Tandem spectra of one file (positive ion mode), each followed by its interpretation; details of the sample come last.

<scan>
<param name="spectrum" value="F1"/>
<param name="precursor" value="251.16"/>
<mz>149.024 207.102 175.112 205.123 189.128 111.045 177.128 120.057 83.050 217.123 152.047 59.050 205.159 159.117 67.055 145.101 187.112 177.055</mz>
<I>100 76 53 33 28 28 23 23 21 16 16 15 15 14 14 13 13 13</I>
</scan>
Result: Small ions: 67.055 C5H7+, 59.050 C3H7O+. Observed at 1924 s.

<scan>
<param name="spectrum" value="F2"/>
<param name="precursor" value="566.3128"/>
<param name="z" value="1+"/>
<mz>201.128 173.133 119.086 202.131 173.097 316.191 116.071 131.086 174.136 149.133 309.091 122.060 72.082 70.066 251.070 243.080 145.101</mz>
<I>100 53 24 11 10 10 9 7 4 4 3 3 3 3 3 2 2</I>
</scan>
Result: Small ions: 173.133 C13H17+, 131.086 C10H11+, 119.086 C9H11+, 116.071 C5H10NO2+. Observed at 1922 s.

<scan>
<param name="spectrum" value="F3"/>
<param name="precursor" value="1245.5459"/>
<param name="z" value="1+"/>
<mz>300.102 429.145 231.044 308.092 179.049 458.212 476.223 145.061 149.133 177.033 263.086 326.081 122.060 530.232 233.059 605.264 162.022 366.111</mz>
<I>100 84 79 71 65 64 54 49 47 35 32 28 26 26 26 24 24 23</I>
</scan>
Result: Small ions: 145.061 C5H9N2O3+. Observed at 1923 s.

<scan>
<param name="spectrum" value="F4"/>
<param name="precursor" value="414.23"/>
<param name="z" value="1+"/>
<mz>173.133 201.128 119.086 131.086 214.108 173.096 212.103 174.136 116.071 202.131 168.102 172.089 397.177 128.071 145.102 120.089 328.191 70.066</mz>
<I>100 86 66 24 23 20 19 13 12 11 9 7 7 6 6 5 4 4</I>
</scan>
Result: Small ions: 173.133 C13H17+, 145.102 C11H13+, 131.086 C10H11+, 119.086 C9H11+, 116.071 C5H10NO2+. Observed at 1930 s.

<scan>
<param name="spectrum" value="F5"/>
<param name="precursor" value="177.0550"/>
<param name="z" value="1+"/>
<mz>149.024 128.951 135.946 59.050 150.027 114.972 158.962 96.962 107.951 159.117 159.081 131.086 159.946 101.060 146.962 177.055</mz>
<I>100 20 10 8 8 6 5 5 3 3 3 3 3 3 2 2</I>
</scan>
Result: Small ions: 59.050 C3H7O+. Observed at 1934 s.

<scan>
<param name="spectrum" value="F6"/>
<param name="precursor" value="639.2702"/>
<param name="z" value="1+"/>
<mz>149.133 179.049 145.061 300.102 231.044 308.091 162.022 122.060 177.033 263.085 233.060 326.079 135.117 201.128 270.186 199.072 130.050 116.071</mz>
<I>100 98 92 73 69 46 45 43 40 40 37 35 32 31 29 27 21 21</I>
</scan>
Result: Small ions: 145.061 C5H9N2O3+, 130.050 C5H8NO3+, 122.060 C7H8NO+, 116.071 C5H10NO2+. Observed at 1926 s.

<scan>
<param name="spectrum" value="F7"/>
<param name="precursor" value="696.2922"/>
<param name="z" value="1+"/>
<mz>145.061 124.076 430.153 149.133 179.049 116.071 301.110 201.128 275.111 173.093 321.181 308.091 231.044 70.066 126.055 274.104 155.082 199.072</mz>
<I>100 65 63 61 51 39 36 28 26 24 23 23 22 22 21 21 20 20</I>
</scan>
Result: Small ions: 173.093 C7H13N2O3+, 145.061 C5H9N2O3+, 126.055 C6H8NO2+, 124.076 C7H10NO+, 116.071 C5H10NO2+, 70.066 C4H8N+. Observed at 1933 s.

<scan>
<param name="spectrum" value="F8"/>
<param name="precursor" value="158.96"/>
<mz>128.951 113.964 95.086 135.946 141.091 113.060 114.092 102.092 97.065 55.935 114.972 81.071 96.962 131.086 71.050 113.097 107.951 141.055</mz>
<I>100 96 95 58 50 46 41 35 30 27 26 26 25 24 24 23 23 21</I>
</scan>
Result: No annotation. Observed at 1935 s.

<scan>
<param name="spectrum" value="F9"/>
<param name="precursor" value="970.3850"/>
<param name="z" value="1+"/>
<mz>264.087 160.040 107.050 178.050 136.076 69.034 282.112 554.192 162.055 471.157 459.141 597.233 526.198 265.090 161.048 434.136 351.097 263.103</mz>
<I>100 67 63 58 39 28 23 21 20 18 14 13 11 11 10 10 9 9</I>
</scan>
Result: Small ions: 107.050 C7H7O+, 69.034 C4H5O+. Observed at 1929 s.

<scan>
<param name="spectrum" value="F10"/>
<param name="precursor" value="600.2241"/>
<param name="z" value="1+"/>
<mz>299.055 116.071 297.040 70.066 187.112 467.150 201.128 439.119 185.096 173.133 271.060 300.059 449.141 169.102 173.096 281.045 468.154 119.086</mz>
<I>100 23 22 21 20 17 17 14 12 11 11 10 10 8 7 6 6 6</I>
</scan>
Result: Small ions: 173.133 C13H17+, 169.102 C13H13+, 119.086 C9H11+, 116.071 C5H10NO2+, 70.066 C4H8N+. Observed at 1927 s.

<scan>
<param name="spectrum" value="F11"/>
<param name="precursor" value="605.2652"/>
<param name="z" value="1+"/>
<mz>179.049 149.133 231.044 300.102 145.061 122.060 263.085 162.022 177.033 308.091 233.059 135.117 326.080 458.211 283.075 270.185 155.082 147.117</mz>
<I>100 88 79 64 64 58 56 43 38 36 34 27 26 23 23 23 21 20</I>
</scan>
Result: Small ions: 147.117 C11H15+, 145.061 C5H9N2O3+, 122.060 C7H8NO+. Observed at 1920 s.

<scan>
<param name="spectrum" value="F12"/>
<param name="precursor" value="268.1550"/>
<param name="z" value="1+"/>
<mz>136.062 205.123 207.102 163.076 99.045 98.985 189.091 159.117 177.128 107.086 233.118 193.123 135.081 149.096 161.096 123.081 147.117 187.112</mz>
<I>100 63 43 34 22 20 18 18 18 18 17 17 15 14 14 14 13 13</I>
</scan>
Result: Small ions: 159.117 C12H15+, 147.117 C11H15+, 123.081 C8H11O+, 107.086 C8H11+, 99.045 C5H7O2+. Observed at 1915 s.

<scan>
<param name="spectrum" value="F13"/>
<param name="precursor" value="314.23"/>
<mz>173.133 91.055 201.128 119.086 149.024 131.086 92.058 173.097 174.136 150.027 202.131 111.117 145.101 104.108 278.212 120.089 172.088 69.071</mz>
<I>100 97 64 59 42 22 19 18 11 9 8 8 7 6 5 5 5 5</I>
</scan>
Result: Small ions: 111.117 C8H15+, 104.108 C5H14NO+, 91.055 C7H7+. Observed at 1923 s.

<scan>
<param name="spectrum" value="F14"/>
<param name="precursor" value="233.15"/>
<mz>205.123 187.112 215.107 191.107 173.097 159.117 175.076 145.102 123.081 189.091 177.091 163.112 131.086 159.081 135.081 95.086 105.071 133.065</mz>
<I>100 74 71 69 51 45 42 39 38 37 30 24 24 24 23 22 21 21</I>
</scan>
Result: Small ions: 123.081 C8H11O+, 95.086 C7H11+. Observed at 1927 s.

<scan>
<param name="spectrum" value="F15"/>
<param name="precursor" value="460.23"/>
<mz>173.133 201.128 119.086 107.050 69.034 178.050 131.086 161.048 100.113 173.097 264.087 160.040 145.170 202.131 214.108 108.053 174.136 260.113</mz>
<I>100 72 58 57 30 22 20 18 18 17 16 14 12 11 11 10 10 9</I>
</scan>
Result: Small ions: 173.133 C13H17+, 145.170 C8H21N2+, 131.086 C10H11+, 119.086 C9H11+, 107.050 C7H7O+, 100.113 C6H14N+, 69.034 C4H5O+. Observed at 1933 s.

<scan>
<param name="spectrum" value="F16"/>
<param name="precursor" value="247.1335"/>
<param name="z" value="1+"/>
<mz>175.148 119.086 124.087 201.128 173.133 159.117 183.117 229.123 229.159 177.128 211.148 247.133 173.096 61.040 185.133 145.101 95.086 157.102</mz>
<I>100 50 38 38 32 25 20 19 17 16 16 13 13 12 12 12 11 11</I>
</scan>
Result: Small ions: 173.133 C13H17+, 159.117 C12H15+, 157.102 C12H13+, 145.101 C11H13+, 124.087 C6H10N3+, 119.086 C9H11+, 95.086 C7H11+. Observed at 1913 s.

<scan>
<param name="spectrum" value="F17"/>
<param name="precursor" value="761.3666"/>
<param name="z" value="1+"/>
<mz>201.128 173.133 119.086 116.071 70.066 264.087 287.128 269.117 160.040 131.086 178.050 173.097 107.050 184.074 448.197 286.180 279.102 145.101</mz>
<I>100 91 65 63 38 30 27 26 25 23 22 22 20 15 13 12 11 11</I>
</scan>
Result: Small ions: 173.133 C13H17+, 145.101 C11H13+, 131.086 C10H11+, 119.086 C9H11+, 116.071 C5H10NO2+, 107.050 C7H7O+, 70.066 C4H8N+. Observed at 1920 s.

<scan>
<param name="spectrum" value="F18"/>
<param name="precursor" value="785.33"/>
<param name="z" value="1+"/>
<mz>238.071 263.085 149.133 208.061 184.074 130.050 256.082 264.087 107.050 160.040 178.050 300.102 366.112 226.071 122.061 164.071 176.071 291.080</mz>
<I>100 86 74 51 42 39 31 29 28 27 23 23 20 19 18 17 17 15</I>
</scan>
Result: Small ions: 130.050 C5H8NO3+, 122.061 C7H8NO+, 107.050 C7H7O+. Observed at 1916 s.

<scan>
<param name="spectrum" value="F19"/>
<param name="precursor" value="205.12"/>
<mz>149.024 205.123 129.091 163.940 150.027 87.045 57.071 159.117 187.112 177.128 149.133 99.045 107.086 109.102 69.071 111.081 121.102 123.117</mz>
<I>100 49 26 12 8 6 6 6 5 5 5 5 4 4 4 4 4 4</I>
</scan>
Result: Small ions: 129.091 C7H13O2+, 87.045 C4H7O2+, 57.071 C4H9+. Observed at 1921 s.

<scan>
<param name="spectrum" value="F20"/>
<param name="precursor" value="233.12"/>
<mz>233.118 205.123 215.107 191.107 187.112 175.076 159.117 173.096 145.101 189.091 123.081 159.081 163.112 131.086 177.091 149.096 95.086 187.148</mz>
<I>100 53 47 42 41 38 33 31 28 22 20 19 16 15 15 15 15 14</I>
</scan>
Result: Small ions: 95.086 C7H11+. Observed at 1921 s.

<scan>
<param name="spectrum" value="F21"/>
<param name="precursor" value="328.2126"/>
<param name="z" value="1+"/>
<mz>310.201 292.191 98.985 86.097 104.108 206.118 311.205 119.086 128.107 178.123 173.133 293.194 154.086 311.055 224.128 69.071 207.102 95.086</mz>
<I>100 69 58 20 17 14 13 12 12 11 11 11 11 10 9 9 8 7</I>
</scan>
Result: Small ions: 119.086 C9H11+, 104.108 C5H14NO+, 95.086 C7H11+, 86.097 C5H12N+, 69.071 C5H9+. Observed at 1928 s.

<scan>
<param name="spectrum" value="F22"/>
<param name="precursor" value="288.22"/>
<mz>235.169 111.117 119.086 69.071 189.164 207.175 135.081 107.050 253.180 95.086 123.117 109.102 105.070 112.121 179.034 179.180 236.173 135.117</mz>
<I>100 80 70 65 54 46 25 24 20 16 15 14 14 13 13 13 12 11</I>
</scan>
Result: Small ions: 123.117 C9H15+, 111.117 C8H15+, 109.102 C8H13+, 95.086 C7H11+, 69.071 C5H9+. Observed at 1929 s.

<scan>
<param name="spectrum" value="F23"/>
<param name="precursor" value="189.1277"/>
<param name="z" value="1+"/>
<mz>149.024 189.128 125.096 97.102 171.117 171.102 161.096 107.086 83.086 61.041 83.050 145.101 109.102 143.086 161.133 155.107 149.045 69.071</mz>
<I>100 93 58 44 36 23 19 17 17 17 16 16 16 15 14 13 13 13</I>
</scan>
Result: Small ions: 171.117 C13H15+, 161.133 C12H17+, 145.101 C11H13+, 143.086 C11H11+, 109.102 C8H13+, 107.086 C8H11+, 97.102 C7H13+, 83.086 C6H11+, 83.050 C5H7O+, 69.071 C5H9+. Observed at 1917 s.

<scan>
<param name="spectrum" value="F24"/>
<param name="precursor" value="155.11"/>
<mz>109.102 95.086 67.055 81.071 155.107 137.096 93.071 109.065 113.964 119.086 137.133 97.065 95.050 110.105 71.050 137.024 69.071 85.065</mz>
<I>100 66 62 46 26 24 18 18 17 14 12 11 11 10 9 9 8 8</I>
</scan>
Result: No annotation. Observed at 1936 s.

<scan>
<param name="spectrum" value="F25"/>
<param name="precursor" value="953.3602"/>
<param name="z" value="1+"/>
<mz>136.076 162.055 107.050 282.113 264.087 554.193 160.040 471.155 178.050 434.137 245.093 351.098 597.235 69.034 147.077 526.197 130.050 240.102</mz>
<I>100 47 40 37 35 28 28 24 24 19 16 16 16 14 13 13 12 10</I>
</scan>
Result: Small ions: 147.077 C5H11N2O3+, 130.050 C5H8NO3+, 107.050 C7H7O+, 69.034 C4H5O+. Observed at 1931 s.

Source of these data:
Organism or sample type: Aspergillus aculeatus
Mass spectrometer: Q Exactive
Data set: FAC-MS A terreus
Keywords: FAC-MS
Repository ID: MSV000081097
